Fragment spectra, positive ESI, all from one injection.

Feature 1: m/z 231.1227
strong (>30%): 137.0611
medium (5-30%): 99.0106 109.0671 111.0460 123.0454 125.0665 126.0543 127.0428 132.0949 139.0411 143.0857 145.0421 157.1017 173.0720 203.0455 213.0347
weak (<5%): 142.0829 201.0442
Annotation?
By mass alone: 157.1017 C12H13+. Observed at 175 s.

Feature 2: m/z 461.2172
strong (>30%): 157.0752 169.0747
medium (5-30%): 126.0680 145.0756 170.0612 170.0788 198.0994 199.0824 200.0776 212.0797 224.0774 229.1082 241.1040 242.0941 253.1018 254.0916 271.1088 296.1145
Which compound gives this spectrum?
Tentative formulas, best first: C26H29N4O4+ 0.15. Observed at 153 s.

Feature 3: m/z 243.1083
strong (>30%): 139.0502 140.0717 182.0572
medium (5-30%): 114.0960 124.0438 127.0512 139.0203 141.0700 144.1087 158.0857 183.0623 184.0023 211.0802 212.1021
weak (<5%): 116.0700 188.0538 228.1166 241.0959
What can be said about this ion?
By mass alone: 140.0717 C7H10NO2+. Tentative formulas, best first: C9H15N4O4+ 0.42. Observed at 19 s.

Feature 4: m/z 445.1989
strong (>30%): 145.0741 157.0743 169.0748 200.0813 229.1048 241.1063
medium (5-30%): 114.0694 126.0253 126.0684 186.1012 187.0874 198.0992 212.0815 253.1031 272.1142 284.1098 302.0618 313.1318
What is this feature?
Tentative formulas, best first: C20H33N2O7S+ 0.09. Observed at 72 s.

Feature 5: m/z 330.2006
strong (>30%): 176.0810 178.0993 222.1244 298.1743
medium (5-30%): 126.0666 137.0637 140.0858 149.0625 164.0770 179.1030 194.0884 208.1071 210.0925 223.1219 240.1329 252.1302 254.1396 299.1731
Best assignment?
Losses from the precursor: CH4O to 298.1743. Tentative formulas, best first: C15H28N3O5+ 0.13. Observed at 178 s.

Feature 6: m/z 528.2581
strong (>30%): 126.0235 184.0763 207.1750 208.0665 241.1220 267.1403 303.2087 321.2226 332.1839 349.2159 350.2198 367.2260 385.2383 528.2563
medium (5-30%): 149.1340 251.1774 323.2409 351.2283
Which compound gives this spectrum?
Unassigned. Observed at 219 s.

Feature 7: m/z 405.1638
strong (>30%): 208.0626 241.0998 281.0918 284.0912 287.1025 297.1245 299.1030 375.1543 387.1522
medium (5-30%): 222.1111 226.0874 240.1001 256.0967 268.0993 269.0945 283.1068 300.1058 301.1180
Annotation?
Tentative composition C20H25N2O7+. (p = 0.63). Observed at 223 s.
Assigned peaks: m/z 222.1111 C12H16NO3+; m/z 226.0874 C14H12NO2+; m/z 240.1001 C15H14NO2+; m/z 241.0998 C19H13+; m/z 256.0967 C15H14NO3+; m/z 283.1068 C16H15N2O3+; m/z 284.0912 C16H14NO4+; m/z 287.1025 C15H15N2O4+; m/z 297.1245 C17H17N2O3+; m/z 299.1030 C16H15N2O4+; m/z 301.1180 C16H17N2O4+; m/z 375.1543 C19H23N2O6+ (CH2O lost); m/z 387.1522 C20H23N2O6+ (H2O lost)

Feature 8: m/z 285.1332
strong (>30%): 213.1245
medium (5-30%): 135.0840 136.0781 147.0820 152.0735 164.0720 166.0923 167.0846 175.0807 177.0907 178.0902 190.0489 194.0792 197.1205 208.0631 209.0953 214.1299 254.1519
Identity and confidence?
Ion formula C14H21O6+; adduct and structure open. A better scan would help confirm this. Much of the strong signal is not assigned to this ion. Observed at 199 s.

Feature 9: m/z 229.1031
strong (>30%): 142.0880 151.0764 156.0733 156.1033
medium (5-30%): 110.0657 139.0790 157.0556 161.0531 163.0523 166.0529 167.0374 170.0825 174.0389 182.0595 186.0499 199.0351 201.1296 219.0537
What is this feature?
No confident match or formula. Observed at 45 s.

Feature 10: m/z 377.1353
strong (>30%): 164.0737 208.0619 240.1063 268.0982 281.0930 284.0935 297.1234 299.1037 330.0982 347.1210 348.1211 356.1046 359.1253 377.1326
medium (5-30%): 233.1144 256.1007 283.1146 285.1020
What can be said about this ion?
Losses from the precursor: H2O to 359.1253. Observed at 185 s.

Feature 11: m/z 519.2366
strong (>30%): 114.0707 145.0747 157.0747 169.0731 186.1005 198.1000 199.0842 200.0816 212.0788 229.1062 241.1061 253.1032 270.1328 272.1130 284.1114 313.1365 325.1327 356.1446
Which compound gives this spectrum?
Ion formula C26H40NaO7S+; adduct and structure open. Another ion of the same compound would help confirm this. (p = 0.97). Observed at 147 s.
Assigned peaks: m/z 325.1327 C13H25O7S+

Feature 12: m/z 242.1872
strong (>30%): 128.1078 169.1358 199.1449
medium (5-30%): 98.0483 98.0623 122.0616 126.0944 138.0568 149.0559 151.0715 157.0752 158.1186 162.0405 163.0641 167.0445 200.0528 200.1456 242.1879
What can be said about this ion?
By mass alone: 158.1186 C8H16NO2+, 128.1078 C7H14NO+. Observed at 89 s.

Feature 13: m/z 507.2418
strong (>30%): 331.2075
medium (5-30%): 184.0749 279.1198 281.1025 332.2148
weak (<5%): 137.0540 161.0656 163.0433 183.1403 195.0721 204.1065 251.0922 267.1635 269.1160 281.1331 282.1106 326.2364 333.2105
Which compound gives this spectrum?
Tentative composition C25H40NaO7S+. Another ion of the same compound would help confirm this. (p = 0.61). Observed at 203 s.
Assigned peaks: m/z 267.1635 C12H27O4S+

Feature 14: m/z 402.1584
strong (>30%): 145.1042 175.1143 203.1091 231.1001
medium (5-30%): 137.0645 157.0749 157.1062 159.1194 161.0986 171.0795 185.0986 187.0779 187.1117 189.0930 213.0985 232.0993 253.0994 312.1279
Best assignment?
Tentative formulas, best first: C18H28NO7S+ 0.10. Observed at 176 s.

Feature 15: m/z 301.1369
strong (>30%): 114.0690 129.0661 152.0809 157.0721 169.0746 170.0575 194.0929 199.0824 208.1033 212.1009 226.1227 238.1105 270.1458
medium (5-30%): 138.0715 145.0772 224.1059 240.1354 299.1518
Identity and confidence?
No annotation. Observed at 55 s.

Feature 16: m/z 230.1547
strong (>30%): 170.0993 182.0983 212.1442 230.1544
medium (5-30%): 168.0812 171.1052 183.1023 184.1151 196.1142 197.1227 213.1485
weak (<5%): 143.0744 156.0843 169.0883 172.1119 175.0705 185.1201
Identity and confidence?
Ion C15H20NO+, likely [M+H]+ of C15H19NO; structure open. (p = 0.87). Observed at 197 s.
Assigned peaks: m/z 168.0812 C12H10N+ (C3H10O lost); m/z 212.1442 C15H18N+ (H2O lost); m/z 230.1544 C15H20NO+ precursor

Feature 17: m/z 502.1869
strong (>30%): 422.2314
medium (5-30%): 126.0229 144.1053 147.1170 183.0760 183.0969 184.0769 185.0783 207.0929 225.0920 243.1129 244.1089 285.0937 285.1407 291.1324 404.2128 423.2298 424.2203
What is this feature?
Tentative composition C21H37KNO8S+. Another ion of the same compound would help confirm this. (p = 0.57). Observed at 214 s.
Assigned peaks: m/z 126.0229 C2H8NO3S+; m/z 147.1170 C11H15+; m/z 184.0769 C12H10NO+; m/z 243.1129 C14H20KO+; m/z 244.1089 C13H19KNO+; m/z 291.1324 C15H24KO3+; m/z 404.2128 C19H34NO6S+ (C2H3KO2 lost); m/z 422.2314 C21H37KNO5+ (SO3 lost)

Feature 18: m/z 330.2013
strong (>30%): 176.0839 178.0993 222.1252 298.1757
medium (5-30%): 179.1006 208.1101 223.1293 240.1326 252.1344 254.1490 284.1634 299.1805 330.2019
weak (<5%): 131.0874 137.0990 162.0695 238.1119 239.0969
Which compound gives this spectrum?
Losses from the precursor: CH4O to 298.1757. Tentative formulas, best first: C15H28N3O5+ 0.15. Observed at 224 s.

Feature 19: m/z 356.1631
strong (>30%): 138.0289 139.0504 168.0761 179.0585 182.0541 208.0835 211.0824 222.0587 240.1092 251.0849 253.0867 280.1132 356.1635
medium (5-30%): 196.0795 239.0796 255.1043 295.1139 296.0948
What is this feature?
Tentative formulas, best first: C16H26N3O4S+ 0.12. Observed at 35 s.

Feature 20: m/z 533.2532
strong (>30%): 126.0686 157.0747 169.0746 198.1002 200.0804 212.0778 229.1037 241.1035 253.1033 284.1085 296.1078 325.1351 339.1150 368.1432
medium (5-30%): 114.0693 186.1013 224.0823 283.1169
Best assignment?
Tentative formulas, best first: C20H41N2O14+ 0.12. Observed at 159 s.

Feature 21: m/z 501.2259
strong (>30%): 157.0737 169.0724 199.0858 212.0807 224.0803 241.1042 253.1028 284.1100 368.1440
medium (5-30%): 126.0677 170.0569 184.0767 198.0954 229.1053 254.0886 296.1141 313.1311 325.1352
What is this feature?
Tentative composition C26H38NaO6S+. Another ion of the same compound would help confirm this. (p = 0.88). Observed at 168 s.

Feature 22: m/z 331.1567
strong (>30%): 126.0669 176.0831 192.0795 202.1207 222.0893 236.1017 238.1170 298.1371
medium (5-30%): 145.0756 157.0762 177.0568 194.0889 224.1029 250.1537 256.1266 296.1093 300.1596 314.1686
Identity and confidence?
Losses from the precursor: C2H5NO2 to 256.1266. Observed at 155 s.

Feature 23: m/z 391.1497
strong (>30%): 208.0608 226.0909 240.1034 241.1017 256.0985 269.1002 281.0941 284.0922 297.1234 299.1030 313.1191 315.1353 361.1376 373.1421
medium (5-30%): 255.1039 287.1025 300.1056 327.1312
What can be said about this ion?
Tentative composition C19H28KO6+. Another ion of the same compound would help confirm this. Observed at 207 s.

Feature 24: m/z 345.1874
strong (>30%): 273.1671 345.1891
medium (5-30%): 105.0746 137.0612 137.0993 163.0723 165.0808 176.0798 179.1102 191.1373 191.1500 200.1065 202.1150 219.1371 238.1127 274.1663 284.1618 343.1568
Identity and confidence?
Ion C15H30NaO7+, likely [M+Na]+ of C15H30O7; structure open. A better scan would help confirm this. (p = 0.91). Observed at 220 s.
Structure candidates for C15H30O7 [M+Na]+, most likely first: CC(O)COC(C)COC(C)COC(C)COCCC(=O)O: 0.20; CC(O)COC(C)COC(C)COC(C)COC(C)C(=O)O (in silico): 0.11; CCCCOCCOCCOCCOCCOCCC(=O)O: 0.06; something else: 0.63

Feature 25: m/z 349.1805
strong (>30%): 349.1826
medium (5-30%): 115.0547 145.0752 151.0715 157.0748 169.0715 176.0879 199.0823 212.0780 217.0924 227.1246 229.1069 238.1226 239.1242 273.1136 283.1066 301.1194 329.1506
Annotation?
Tentative composition C14H30NaO8+. Another ion of the same compound would help confirm this. Observed at 155 s.

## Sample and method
Source given for the study: animalia
Mass spectrometer: maXis
Preparation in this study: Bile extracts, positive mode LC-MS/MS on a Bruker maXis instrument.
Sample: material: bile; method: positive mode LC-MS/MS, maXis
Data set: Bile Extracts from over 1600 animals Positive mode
Tags: Bile Acids, Animals, Bile Salts
